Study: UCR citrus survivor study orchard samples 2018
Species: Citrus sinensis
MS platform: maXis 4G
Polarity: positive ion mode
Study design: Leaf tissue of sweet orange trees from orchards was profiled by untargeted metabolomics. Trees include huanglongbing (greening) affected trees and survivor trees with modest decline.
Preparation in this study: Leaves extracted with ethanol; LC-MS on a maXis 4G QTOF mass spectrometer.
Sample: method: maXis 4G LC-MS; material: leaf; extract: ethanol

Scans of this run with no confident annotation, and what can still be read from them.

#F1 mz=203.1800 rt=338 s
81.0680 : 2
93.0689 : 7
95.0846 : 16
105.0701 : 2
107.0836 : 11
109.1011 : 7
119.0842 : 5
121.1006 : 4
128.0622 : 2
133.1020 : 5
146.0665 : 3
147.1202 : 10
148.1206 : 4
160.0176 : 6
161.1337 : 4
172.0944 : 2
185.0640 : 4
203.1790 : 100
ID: Ion formula C15H23+; adduct and structure open.

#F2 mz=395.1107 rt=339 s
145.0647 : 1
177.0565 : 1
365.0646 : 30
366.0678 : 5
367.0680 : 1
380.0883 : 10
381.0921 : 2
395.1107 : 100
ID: [M+Na]+ of C20H20O7; probably Tangeritin, COc1ccc(-c2cc(=O)c3c(OC)c(OC)c(OC)c(OC)c3o2)cc1 or a near isomer.
Annotated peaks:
  145.0647 C10H9O+
  365.0646 C18H14NaO7+
  380.0883 C19H17NaO7+•
  395.1107 C20H20NaO7+ (precursor)
Possible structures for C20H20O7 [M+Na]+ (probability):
  Tangeritin, COc1ccc(-c2cc(=O)c3c(OC)c(OC)c(OC)c(OC)c3o2)cc1 0.40
  5,6,7,8-tetramethoxy-2-(2-methoxyphenyl)chromen-4-one, COc1ccccc1-c1cc(=O)c2c(OC)c(OC)c(OC)c(OC)c2o1 0.05
  Sinensetin, COc1ccc(-c2cc(=O)c3c(OC)c(OC)c(OC)cc3o2)cc1OC 0.04
  other 0.51

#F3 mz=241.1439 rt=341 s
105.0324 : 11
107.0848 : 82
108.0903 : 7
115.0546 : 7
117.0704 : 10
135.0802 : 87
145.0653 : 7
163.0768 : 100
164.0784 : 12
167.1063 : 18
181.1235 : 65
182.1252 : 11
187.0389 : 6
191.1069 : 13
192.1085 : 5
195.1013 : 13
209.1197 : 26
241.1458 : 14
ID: Best ion formula, uncertain: C13H21O4+. This scan alone may not settle the call.

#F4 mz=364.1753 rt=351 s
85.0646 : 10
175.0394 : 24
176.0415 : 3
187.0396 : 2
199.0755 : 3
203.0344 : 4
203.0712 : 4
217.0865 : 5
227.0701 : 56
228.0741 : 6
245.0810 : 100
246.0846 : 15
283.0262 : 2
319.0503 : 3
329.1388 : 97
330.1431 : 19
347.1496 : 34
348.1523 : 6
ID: [M+NH4]+ of C19H22O6; a weak lead is CC(C)CC(=O)OC1C(O)c2c(ccc3ccc(=O)oc23)OC1(C)C or something close to it. Class: Coumarins and derivatives.
Annotated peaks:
  85.0646 C5H9O+
  175.0394 C10H7O3+
  203.0712 C12H11O3+
  217.0865 C13H13O3+
  245.0810 C14H13O4+
  329.1388 C19H21O5+
  347.1496 C19H23O6+
Possible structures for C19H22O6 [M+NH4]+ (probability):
  CC(C)CC(=O)OC1C(O)c2c(ccc3ccc(=O)oc23)OC1(C)C 0.34
  CC(C)CC(=O)OC1c2c(ccc3ccc(=O)oc23)OC(C)(C)C1O 0.08
  CCC(C)C(=O)OC1C(O)c2c(ccc3ccc(=O)oc23)OC1(C)C 0.06
  CCC(C)C(=O)OC1c2c(ccc3ccc(=O)oc23)OC(C)(C)C1O 0.03
  other 0.49

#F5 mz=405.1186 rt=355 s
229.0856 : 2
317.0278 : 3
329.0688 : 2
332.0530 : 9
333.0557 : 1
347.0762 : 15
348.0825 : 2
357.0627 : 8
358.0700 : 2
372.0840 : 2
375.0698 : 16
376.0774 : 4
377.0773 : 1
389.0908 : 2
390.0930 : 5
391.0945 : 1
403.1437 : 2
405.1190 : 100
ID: Ion formula C20H21O9+; adduct and structure open.

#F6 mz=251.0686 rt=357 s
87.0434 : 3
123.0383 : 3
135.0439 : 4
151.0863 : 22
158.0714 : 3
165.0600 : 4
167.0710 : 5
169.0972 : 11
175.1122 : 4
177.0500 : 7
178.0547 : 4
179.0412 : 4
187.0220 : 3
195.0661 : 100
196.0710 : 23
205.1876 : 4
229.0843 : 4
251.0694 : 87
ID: Best ion formula, uncertain: C14H12NaO3+. Another ion of the same compound would help confirm this. Some main peaks are unassigned, so the spectrum may be mixed.

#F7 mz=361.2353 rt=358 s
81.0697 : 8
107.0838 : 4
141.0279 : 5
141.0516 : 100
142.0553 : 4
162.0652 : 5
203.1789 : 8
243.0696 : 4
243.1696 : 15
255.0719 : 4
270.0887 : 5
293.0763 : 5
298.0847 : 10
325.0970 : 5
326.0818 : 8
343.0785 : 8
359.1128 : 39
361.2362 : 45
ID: Best ion formula, uncertain: C20H34NaO4+.
Annotated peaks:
  81.0697 C6H9+
  141.0516 C5H10NaO3+
  203.1789 C15H23+
  361.2362 C20H34NaO4+ (precursor)
Possible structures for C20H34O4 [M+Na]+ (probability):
  aphidicolin, CC1(CO)C(O)CCC2(C)C1CCC1CC3CC12CCC3(O)CO 0.07
  C=CC(C)(O)CCC=C(CCC=C(C)C)COC(=O)CC(C)(C)O 0.04
  other 0.89

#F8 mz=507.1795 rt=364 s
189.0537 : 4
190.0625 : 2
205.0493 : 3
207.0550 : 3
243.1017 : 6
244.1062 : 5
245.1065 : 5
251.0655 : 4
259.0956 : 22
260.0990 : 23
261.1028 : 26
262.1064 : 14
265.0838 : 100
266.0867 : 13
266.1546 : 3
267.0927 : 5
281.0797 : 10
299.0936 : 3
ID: Best ion formula, uncertain: C30H28NaO6+.
Annotated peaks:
  243.1017 C15H15O3+
  265.0838 C15H14NaO3+
  281.0797 C15H14NaO4+

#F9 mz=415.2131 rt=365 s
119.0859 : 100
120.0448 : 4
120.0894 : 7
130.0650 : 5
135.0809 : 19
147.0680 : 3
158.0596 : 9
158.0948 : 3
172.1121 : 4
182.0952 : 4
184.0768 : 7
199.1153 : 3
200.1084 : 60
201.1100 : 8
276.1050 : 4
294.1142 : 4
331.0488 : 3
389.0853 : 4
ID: [M+H]+ of C24H30O6; a weak lead is Dimethyldibenzylidene sorbitol, Cc1ccc(C2OC3COC(c4ccc(C)c(C)c4)OC3C(C(O)CO)O2)cc1C or something close to it.
Annotated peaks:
  119.0859 C9H11+
  135.0809 C9H11O+
Possible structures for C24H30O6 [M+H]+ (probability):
  Dimethyldibenzylidene sorbitol, Cc1ccc(C2OC3COC(c4ccc(C)c(C)c4)OC3C(C(O)CO)O2)cc1C 0.13
  CCc1ccc(C2OC3COC(c4ccc(CC)cc4)OC3C(C(O)CO)O2)cc1 0.03
  Cc1ccc(C2OCC(C(O)C(O)C3COC(c4ccc(C)c(C)c4)O3)O2)cc1C 0.03
  other 0.81

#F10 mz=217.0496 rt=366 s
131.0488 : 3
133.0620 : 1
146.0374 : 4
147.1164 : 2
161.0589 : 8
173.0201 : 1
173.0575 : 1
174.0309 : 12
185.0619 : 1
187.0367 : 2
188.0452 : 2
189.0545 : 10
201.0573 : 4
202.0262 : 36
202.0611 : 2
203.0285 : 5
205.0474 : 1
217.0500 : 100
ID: [M+H]+ of C12H8O4; a weak lead is Bergapten, COc1c2ccoc2cc2oc(=O)ccc12 or something close to it. Class: Coumarins and derivatives. This scan alone may not settle the call.
Annotated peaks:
  131.0488 C9H7O+
  174.0309 C10H6O3+•
  189.0545 C11H9O3+
  202.0262 C11H6O4+•
  217.0500 C12H9O4+ (precursor)
Possible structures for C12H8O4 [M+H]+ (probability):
  Bergapten, COc1c2ccoc2cc2oc(=O)ccc12 0.41
  methoxsalen, COc1c2occc2cc2ccc(=O)oc12 0.05
  4-methoxyfuro[2,3-f]chromen-7-one, COc1cc2oc(=O)ccc2c2occc12 0.05
  other 0.49

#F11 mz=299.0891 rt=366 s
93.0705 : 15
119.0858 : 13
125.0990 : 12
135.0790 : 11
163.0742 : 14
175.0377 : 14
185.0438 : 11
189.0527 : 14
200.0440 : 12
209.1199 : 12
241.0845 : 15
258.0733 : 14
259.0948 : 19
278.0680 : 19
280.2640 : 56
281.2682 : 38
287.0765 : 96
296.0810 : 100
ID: Best ion formula, uncertain: C15H16NaO5+. Some main peaks are unassigned, so the spectrum may be mixed.

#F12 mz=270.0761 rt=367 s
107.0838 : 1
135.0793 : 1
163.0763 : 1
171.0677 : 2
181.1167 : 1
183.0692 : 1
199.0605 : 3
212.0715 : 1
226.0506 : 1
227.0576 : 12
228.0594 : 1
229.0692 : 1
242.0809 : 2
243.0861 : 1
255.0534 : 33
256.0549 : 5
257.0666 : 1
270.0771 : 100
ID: C15H12NO4+; most likely C15H11NO4 as [M+H]+. No structure assigned.
Annotated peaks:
  227.0576 C13H9NO3+•
  242.0809 C14H12NO3+
  255.0534 C14H9NO4+•
  270.0771 C15H12NO4+ (precursor)

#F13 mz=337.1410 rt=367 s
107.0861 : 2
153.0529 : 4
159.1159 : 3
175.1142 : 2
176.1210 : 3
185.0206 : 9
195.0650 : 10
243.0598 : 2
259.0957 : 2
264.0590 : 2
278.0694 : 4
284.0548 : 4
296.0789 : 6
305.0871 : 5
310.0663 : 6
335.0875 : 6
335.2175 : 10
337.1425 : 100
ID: Best ion formula, uncertain: C19H22NaO4+.

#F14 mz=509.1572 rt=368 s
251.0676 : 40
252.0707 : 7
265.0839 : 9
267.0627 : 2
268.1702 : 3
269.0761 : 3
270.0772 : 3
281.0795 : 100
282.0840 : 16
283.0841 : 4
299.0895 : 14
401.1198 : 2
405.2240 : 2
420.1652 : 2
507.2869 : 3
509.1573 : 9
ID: C29H26NaO7+; most likely C29H26O7 as [M+Na]+. No structure assigned. This scan alone may not settle the call.
Annotated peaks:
  251.0676 C14H12NaO3+
  265.0839 C15H14NaO3+
  281.0795 C15H14NaO4+
  299.0895 C15H16NaO5+
  509.1573 C29H26NaO7+ (precursor)

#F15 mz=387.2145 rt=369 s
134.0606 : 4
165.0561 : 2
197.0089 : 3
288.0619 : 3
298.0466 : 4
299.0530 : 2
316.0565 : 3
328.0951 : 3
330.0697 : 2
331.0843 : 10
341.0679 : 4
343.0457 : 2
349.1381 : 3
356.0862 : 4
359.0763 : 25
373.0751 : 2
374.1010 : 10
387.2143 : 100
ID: Best ion formula, uncertain: C21H32NaO5+. This scan alone may not settle the call.

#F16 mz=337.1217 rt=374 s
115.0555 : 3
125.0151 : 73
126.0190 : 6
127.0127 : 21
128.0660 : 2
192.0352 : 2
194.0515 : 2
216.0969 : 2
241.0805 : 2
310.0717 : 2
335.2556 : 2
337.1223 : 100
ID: [M+H]+ of C19H17ClN4, probably Fenbuconazole, N#CC(CCc1ccc(Cl)cc1)(Cn1cncn1)c1ccccc1. This scan alone may not settle the call.
Annotated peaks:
  125.0151 C7H6Cl+ chlorobenzyl
  337.1223 C19H18ClN4+ (precursor)
Possible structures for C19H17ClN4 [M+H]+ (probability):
  Fenbuconazole, N#CC(CCc1ccc(Cl)cc1)(Cn1cncn1)c1ccccc1 0.77
  other 0.23

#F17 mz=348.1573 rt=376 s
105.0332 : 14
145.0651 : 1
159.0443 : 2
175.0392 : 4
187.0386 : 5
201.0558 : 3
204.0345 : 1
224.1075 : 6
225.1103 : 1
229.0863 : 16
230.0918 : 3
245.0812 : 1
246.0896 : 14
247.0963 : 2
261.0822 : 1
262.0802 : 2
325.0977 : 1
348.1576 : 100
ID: Best ion formula, uncertain: C20H23NNaO3+.
Annotated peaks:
  105.0332 C7H5O+
  145.0651 C10H9O+
  159.0443 C10H7O2+
  175.0392 C10H7O3+
  187.0386 C11H7O3+
  201.0558 C12H9O3+
  224.1075 C15H14NO+
  229.0863 C14H13O3+
  246.0896 C15H13NNaO+
  247.0963 C15H14NNaO+•
  348.1576 C20H23NNaO3+ (precursor)

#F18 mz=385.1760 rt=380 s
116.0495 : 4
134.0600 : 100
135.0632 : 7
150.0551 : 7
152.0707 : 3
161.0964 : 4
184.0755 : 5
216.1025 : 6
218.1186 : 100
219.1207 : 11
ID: C21H25N2O5+; most likely C21H24N2O5 as [M+H]+. No structure assigned.
Annotated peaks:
  116.0495 C8H6N+
  134.0600 C8H8NO+
  150.0551 C8H8NO2+
  184.0755 C12H10NO+
  216.1025 C13H14NO2+
  218.1186 C13H16NO2+

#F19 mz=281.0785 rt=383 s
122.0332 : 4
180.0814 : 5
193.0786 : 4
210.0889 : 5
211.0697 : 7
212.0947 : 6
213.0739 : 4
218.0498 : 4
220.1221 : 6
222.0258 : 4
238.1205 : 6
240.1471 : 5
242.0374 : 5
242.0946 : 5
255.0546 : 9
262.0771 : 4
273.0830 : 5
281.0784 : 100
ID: Best ion formula, uncertain: C15H14NaO4+. This scan alone may not settle the call.

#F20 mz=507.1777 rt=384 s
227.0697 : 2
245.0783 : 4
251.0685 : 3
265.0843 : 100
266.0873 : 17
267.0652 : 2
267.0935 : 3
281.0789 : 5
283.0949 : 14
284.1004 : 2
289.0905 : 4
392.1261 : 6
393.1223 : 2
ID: Best ion formula, uncertain: C30H28NaO6+.
Annotated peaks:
  265.0843 C15H14NaO3+
  281.0789 C15H14NaO4+
  283.0949 C15H16NaO4+

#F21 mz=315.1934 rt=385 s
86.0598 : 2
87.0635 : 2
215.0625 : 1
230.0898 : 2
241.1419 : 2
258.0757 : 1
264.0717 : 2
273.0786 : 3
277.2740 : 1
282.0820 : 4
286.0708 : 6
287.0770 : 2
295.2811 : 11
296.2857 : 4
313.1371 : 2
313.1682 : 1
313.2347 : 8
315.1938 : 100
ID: Best ion formula, uncertain: C18H28NaO3+. Another ion of the same compound would help confirm this.

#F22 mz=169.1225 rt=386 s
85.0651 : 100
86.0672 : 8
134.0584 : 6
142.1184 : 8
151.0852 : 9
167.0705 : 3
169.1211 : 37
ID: Ion formula C10H17O2+; adduct and structure open. This scan alone may not settle the call.
Annotated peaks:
  85.0651 C5H9O+
  169.1211 C10H17O2+ (precursor)

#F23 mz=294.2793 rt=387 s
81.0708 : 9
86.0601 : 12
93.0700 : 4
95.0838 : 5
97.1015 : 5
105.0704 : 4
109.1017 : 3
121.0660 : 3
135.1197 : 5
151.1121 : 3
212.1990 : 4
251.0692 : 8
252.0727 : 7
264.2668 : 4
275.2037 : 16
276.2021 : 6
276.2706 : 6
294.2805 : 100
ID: Best ion formula, uncertain: C19H36NO+.

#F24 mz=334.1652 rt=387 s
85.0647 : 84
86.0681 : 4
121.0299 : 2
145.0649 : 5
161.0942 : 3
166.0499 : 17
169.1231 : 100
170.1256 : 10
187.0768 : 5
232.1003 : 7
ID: C18H24NO5+; most likely C18H23NO5 as [M+H]+. No structure assigned. Class: Benzene and substituted derivatives.
Annotated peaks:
  85.0647 C5H9O+
  145.0649 C10H9O+
  166.0499 C8H8NO3+
  169.1231 C10H17O2+

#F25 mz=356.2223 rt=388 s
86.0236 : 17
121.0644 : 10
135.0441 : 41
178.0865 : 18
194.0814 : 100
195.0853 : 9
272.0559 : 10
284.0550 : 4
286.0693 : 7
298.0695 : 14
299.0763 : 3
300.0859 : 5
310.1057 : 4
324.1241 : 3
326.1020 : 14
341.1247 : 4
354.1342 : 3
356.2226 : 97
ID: Best ion formula, uncertain: C22H30NO3+.
Annotated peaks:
  86.0236 C3H4NO2+
  121.0644 C8H9O+
  135.0441 C8H7O2+
  178.0865 C10H12NO2+
  194.0814 C10H12NO3+
  356.2226 C22H30NO3+ (precursor)
